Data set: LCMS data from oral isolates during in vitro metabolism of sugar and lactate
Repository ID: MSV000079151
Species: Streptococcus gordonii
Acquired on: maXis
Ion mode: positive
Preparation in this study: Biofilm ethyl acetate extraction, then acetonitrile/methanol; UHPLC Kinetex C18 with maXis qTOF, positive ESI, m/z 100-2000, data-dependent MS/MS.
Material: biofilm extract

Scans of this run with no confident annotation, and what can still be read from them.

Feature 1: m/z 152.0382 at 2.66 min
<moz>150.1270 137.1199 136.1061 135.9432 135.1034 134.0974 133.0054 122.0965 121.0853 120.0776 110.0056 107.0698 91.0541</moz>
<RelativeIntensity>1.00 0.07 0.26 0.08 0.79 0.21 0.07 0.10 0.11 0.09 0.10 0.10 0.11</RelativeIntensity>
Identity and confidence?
No annotation.

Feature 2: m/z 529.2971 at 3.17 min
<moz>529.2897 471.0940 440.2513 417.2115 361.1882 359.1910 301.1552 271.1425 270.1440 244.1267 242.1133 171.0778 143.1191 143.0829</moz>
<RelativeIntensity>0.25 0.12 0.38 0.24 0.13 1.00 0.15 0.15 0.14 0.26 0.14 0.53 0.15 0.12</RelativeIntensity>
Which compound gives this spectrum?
Tentative formulas, best first: C26H45N2O7S+ 0.08.

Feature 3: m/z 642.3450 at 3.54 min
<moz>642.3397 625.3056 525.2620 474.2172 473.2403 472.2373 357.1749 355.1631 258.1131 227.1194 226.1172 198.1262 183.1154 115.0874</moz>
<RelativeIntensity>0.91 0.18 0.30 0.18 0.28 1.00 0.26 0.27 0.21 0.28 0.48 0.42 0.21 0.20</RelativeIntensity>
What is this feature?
Low-mass fragments fit 115.0874 C5H11N2O+.
